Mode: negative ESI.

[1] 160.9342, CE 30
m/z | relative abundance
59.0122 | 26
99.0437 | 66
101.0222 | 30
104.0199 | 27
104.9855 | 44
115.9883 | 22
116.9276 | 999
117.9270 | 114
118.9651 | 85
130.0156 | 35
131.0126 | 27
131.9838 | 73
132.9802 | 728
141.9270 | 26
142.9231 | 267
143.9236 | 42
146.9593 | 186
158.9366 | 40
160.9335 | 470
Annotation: Reads as inorganic or metal-containing ion. RT = 1134 s

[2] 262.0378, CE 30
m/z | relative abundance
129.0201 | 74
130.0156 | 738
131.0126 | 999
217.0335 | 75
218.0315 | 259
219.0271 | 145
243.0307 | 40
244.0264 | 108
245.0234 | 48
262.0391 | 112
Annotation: Reads as metal adduct ion. RT = 1136 s

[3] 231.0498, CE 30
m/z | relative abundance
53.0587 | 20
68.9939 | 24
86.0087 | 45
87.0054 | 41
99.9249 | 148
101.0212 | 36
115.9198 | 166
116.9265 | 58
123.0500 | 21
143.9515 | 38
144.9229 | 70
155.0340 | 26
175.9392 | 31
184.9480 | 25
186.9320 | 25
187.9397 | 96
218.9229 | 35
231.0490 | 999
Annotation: Reads as inorganic or metal-containing ion. RT = 1142 s

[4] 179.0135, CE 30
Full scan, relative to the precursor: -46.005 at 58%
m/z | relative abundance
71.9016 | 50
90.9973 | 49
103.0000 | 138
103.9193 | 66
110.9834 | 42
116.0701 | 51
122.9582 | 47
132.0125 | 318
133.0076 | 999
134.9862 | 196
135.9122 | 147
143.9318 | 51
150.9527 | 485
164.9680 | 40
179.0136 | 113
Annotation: Losses from the precursor: CH2O2 to 133.0076. RT = 1135 s

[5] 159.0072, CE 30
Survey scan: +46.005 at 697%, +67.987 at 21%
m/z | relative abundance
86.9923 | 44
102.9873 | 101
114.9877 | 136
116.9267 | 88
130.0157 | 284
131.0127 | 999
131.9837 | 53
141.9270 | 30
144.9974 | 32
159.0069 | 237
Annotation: C9H3O3-; most likely C9H4O3 as [M-H]-. No structure assigned. RT = 1135 s

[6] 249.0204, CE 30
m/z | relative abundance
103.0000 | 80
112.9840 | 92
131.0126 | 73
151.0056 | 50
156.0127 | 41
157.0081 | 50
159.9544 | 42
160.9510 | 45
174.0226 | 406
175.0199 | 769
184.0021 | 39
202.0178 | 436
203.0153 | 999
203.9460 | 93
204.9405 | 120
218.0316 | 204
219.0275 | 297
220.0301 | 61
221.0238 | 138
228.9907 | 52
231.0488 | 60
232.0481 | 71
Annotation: Losses from the precursor: CO to 221.0238, C2H2O3 to 175.0199. RT = 1136 s

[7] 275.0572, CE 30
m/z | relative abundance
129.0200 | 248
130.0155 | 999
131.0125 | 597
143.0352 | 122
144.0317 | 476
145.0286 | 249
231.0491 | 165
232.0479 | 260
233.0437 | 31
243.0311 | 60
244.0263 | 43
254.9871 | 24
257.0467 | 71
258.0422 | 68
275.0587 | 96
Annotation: Likely nickel adduct ion: NiC12H15N3O-. RT = 1136 s

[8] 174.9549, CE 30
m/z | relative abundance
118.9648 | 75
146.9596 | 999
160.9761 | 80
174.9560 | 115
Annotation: Likely calcium adduct ion: CaC3H3O6-. RT = 1132 s

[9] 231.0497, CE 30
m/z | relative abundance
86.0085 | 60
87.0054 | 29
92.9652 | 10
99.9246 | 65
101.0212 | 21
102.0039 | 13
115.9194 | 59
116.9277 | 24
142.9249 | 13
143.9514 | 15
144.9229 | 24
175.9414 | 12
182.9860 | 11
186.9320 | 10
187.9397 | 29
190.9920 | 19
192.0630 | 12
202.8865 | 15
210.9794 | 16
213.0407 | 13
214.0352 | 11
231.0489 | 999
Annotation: Reads as inorganic or metal-containing ion. A better scan would help confirm this. RT = 1132 s

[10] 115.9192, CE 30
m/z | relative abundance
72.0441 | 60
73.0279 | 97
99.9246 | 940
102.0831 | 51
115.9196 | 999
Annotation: Reads as inorganic or metal-containing ion. RT = 1136 s

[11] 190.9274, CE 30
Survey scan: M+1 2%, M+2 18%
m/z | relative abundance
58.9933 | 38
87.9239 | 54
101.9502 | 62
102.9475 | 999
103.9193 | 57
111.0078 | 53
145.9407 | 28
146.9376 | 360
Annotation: Reads as inorganic or metal-containing ion. RT = 1144 s

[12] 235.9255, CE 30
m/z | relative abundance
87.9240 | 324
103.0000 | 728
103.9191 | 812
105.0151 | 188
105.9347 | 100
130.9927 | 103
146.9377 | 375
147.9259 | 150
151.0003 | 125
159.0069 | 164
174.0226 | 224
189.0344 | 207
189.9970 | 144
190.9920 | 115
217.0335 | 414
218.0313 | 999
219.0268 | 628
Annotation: Reads as inorganic or metal-containing ion. A better scan would help confirm this. RT = 1142 s

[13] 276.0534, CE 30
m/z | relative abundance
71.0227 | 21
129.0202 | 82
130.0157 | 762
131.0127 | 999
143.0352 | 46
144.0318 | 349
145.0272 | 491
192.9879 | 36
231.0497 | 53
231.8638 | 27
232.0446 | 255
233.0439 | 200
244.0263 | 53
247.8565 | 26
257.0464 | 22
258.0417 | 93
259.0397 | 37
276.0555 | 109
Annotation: Tentative formulas, best first: C13H11ClN3O2- (57% of fragment height). RT = 1141 s

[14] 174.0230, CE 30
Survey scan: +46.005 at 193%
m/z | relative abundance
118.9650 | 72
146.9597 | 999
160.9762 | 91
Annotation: Reads as inorganic or metal-containing ion. RT = 1132 s

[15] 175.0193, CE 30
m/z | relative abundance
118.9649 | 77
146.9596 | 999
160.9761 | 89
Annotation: Reads as inorganic or metal-containing ion. RT = 1133 s

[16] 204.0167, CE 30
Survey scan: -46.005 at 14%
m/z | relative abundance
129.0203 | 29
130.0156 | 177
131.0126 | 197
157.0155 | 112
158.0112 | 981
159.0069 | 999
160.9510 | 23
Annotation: Losses from the precursor: CH2O2 to 158.0112, C2H2O3 to 130.0156. RT = 1139 s

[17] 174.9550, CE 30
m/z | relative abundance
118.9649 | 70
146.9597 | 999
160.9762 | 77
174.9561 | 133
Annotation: Likely calcium adduct ion: CaC3H3O6-. RT = 1142 s

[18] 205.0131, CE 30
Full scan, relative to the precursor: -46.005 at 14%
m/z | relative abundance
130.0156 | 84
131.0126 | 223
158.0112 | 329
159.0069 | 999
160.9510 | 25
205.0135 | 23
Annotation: Tentative composition C10H5O5-. Another ion of the same compound would help confirm this. RT = 1135 s

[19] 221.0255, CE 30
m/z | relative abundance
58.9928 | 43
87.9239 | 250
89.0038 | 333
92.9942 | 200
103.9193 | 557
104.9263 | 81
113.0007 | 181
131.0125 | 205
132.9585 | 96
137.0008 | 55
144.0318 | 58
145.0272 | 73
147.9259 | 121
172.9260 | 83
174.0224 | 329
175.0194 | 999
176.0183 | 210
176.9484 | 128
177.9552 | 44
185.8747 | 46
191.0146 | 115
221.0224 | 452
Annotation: Losses from the precursor: CH2O to 191.0146, CH2O2 to 175.0194. RT = 1141 s

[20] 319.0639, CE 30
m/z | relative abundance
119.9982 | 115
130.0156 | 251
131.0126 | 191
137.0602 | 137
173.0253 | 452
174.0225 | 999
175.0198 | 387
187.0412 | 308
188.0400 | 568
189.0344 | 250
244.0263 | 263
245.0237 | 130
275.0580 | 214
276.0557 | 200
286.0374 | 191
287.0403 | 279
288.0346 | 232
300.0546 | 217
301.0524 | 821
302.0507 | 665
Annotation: Losses from the precursor: H2O to 301.0524, HNCO to 276.0557. RT = 1139 s

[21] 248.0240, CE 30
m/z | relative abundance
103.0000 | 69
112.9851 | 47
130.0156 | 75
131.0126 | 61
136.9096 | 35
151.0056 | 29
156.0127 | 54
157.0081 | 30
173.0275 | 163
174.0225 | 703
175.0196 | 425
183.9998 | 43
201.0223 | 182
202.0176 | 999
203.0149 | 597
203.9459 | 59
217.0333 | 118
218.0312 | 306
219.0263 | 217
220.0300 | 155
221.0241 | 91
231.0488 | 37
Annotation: Losses from the precursor: CH2O2 to 202.0176, C2H2O3 to 174.0225. RT = 1136 s

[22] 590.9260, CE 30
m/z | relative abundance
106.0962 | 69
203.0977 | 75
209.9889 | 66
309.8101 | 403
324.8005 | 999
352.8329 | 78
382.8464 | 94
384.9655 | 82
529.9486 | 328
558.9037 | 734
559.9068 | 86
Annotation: Reads as inorganic or metal-containing ion. RT = 1139 s

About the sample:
Sample origin: Homo sapiens
Acquired on: Agilent 6545 QTOF
Genotype: control (empty vector)
Material: breast cancer cells
Extract: 80% methanol
Strain: MDA-MB-231
This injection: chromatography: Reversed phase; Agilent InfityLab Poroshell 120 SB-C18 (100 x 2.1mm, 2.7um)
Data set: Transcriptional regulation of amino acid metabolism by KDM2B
